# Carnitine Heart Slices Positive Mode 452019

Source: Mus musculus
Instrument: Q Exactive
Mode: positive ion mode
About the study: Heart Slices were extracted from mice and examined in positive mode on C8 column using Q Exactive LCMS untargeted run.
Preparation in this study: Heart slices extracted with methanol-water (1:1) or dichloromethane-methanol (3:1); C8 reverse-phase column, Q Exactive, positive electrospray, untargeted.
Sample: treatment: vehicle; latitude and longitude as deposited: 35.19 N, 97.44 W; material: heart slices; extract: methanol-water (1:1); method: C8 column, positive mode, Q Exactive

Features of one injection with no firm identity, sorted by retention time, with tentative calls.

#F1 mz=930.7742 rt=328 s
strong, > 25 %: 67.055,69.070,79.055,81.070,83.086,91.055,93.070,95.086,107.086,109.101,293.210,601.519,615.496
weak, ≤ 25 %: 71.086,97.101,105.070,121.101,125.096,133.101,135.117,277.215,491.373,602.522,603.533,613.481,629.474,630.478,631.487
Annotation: Best ion formula, uncertain: C57H104NO8+.
Peak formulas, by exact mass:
67.055 C5H7+
69.070 C5H9+
71.086 C5H11+
79.055 C6H7+
81.070 C6H9+
83.086 C6H11+
91.055 C7H7+
93.070 C7H9+
95.086 C7H11+
97.101 C7H13+
105.070 C8H9+
107.086 C8H11+
109.101 C8H13+
121.101 C9H13+
125.096 C8H13O+
133.101 C10H13+
135.117 C10H15+
293.210 C18H29O3+
491.373 C30H51O5+
601.519 C39H69O4+

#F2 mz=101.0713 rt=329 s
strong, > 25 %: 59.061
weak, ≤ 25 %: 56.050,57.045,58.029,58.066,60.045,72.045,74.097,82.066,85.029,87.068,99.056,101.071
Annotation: C4H9N2O+; most likely C4H8N2O as [M+H]+. No structure assigned.
Peak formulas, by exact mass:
56.050 C3H6N+ (loss of CH3NO)
57.045 C2H5N2+ (loss of C2H4O)
58.029 C2H4NO+ (loss of C2H5N)
58.066 C3H8N+ (loss of HNCO)
59.061 C2H7N2+ (loss of C2H2O)
60.045 C2H6NO+ (loss of C2H3N)
72.045 C3H6NO+ (loss of CH3N)
101.071 C4H9N2O+ precursor

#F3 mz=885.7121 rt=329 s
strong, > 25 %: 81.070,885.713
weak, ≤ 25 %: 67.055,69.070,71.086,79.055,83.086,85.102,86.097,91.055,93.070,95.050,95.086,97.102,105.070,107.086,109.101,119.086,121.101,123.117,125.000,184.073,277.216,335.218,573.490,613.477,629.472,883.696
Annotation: By mass alone: 123.117 C9H15+, 121.101 C9H13+, 119.086 C9H11+, 109.101 C8H13+, 107.086 C8H11+, 105.070 C8H9+, 97.102 C7H13+, 95.086 C7H11+, 95.050 C6H7O+, 93.070 C7H9+, 91.055 C7H7+, 86.097 C5H12N+, 85.102 C6H13+, 83.086 C6H11+, 81.070 C6H9+, 79.055 C6H7+, 71.086 C5H11+, 69.070 C5H9+, 67.055 C5H7+. Commonly read as 91.055 (benzyl or tropylium), though other structures fit.

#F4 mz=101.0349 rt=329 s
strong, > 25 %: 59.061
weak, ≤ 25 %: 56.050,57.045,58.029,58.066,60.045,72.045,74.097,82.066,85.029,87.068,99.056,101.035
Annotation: C3H5N2O2+; most likely C3H4N2O2 as [M+H]+. No structure assigned. Much of the strong signal is not assigned to this ion.

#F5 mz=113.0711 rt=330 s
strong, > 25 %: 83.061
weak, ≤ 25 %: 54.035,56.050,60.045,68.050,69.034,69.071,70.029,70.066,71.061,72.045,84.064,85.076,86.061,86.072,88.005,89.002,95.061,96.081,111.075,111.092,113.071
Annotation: C5H9N2O+; most likely C5H8N2O as [M+H]+. No structure assigned.
Peak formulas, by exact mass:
54.035 C3H4N+ (loss of C2H5NO)
60.045 C2H6NO+ (loss of C3H3N)
68.050 C4H6N+ (loss of CH3NO)
69.034 C4H5O+ (loss of CH4N2)
70.066 C4H8N+ (loss of HNCO)
71.061 C3H7N2+ (loss of C2H2O)
72.045 C3H6NO+ (loss of C2H3N)
83.061 C4H7N2+ (loss of CH2O)
85.076 C4H9N2+ (loss of CO)
95.061 C5H7N2+ (loss of H2O)
113.071 C5H9N2O+ precursor
Chance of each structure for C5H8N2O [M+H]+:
2H-pyrimidin-1-ylmethanol, OCN1C=CC=NC1, p=0.05
3-(2-oxoethylamino)propanenitrile, N#CCCNCC=O, p=0.05
not listed, p=0.90

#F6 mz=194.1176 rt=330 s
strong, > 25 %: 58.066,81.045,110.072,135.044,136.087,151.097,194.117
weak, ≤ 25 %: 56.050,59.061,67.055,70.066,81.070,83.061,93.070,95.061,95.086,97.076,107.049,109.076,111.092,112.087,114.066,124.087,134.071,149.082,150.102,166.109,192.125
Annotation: C11H16NO2+; most likely C11H15NO2 as [M+H]+. No structure assigned.

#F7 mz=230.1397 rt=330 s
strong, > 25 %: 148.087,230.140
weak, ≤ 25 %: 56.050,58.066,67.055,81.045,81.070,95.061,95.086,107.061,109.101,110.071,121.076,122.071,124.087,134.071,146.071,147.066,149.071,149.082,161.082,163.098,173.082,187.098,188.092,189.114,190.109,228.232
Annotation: Best ion formula, uncertain: C12H16N5+.
Peak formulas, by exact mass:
56.050 C3H6N+
58.066 C3H8N+
67.055 C5H7+
81.045 C4H5N2+
81.070 C6H9+
95.061 C5H7N2+
95.086 C7H11+
107.061 C6H7N2+
109.101 C8H13+
110.071 C5H8N3+
121.076 C7H9N2+
122.071 C6H8N3+
124.087 C6H10N3+
134.071 C7H8N3+ (loss of C5H8N2)
146.071 C8H8N3+ (loss of C4H8N2)
147.066 C7H7N4+ (loss of C5H9N)
148.087 C8H10N3+ (loss of C4H6N2)
149.071 C6H7N5+•
149.082 C7H9N4+ (loss of C5H7N)
161.082 C8H9N4+ (loss of C4H7N)
163.098 C8H11N4+ (loss of C4H5N)
173.082 C9H9N4+ (loss of C3H7N)
187.098 C10H11N4+ (loss of C2H5N)
189.114 C10H13N4+ (loss of C2H3N)
190.109 C9H12N5+ (loss of C3H4)
230.140 C12H16N5+ precursor

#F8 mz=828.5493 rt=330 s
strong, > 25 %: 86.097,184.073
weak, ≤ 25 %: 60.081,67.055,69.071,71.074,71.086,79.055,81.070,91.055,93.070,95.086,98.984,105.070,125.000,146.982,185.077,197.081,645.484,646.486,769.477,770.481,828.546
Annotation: Best ion formula, uncertain: C46H80NNaO8P+. Class: Glycerophospholipids.
Peak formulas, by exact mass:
60.081 C3H10N+
67.055 C5H7+
79.055 C6H7+
81.070 C6H9+
86.097 C5H12N+
91.055 C7H7+
93.070 C7H9+
95.086 C7H11+
146.982 C2H5NaO4P+
769.477 C43H71NaO8P+ (loss of C3H9N)
828.546 C46H80NNaO8P+ precursor

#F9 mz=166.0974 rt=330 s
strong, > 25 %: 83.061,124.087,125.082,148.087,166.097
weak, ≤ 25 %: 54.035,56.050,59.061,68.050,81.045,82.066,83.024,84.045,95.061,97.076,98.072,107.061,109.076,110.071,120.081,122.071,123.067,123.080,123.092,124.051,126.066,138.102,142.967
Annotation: C8H12N3O+; most likely C8H11N3O as [M+H]+. No structure assigned.
Peak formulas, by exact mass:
54.035 C3H4N+
56.050 C3H6N+
59.061 C2H7N2+
68.050 C4H6N+ (loss of C4H6N2O)
81.045 C4H5N2+ (loss of C4H7NO)
82.066 C5H8N+ (loss of C3H4N2O)
83.024 C3H3N2O+ (loss of C5H9N)
83.061 C4H7N2+ (loss of C4H5NO)
84.045 C4H6NO+ (loss of C4H6N2)
95.061 C5H7N2+ (loss of C3H5NO)
97.076 C5H9N2+ (loss of C3H3NO)
98.072 C4H8N3+ (loss of C4H4O)
107.061 C6H7N2+ (loss of C2H5NO)
109.076 C6H9N2+ (loss of C2H3NO)
110.071 C5H8N3+ (loss of C3H4O)
122.071 C6H8N3+ (loss of C2H4O)
123.092 C7H11N2+ (loss of HNCO)
124.051 C5H6N3O+ (loss of C3H6)
124.087 C6H10N3+ (loss of C2H2O)
126.066 C5H8N3O+ (loss of C3H4)
148.087 C8H10N3+ (loss of H2O)
166.097 C8H12N3O+ precursor
Chance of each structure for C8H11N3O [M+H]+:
N-(2,5-dimethylpyrimidin-4-yl)acetamide, CC(=O)Nc1nc(C)ncc1C (in silico), p=0.09
CC(=O)Nc1cnc(C)nc1C (in silico), p=0.04
CC(=O)Nc1nc(C)cnc1C (in silico), p=0.04
not listed, p=0.83

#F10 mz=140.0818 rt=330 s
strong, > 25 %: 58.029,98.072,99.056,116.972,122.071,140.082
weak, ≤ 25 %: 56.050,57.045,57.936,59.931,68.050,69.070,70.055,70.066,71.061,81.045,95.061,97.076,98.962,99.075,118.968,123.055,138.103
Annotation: C6H10N3O+; most likely C6H9N3O as [M+H]+. No structure assigned.
Peak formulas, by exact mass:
56.050 C3H6N+ (loss of C3H4N2O)
57.045 C2H5N2+ (loss of C4H5NO)
58.029 C2H4NO+ (loss of C4H6N2)
68.050 C4H6N+ (loss of C2H4N2O)
70.066 C4H8N+ (loss of C2H2N2O)
71.061 C3H7N2+ (loss of C3H3NO)
81.045 C4H5N2+ (loss of C2H5NO)
95.061 C5H7N2+ (loss of CH3NO)
97.076 C5H9N2+ (loss of HNCO)
98.072 C4H8N3+ (loss of C2H2O)
99.056 C4H7N2O+ (loss of C2H3N)
122.071 C6H8N3+ (loss of H2O)
140.082 C6H10N3O+ precursor

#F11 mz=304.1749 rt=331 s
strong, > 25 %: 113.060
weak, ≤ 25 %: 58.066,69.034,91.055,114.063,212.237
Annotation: Likely C=C(C)C(=O)OCCOCCOCCOC(=O)C(=C)C (C14H22O6, [M+NH4]+). Class: Carboxylic acids and derivatives.
Peak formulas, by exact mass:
69.034 C4H5O+
91.055 C7H7+
113.060 C6H9O2+
Chance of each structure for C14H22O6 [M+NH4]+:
C=C(C)C(=O)OCCOCCOCCOC(=O)C(=C)C, p=0.75
not listed, p=0.25

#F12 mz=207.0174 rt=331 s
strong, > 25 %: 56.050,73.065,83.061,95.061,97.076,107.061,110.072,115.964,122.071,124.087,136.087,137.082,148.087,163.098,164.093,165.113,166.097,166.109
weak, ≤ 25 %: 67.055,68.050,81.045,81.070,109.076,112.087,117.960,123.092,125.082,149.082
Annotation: Reads as inorganic or metal-containing ion. This scan alone may not settle the call.

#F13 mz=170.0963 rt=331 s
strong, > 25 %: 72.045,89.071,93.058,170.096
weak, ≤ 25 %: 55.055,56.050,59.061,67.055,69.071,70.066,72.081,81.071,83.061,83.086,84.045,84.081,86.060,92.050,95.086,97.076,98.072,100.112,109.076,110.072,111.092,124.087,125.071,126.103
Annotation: Ion formula C12H12N+; adduct and structure open.

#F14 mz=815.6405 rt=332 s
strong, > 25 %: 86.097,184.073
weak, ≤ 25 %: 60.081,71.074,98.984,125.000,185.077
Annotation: By mass alone: 86.097 C5H12N+, 60.081 C3H10N+.

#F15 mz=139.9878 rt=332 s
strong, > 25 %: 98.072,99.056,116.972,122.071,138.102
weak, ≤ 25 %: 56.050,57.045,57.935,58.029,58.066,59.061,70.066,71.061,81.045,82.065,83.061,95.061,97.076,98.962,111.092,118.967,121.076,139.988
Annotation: Reads as inorganic or metal-containing ion. This scan alone may not settle the call.
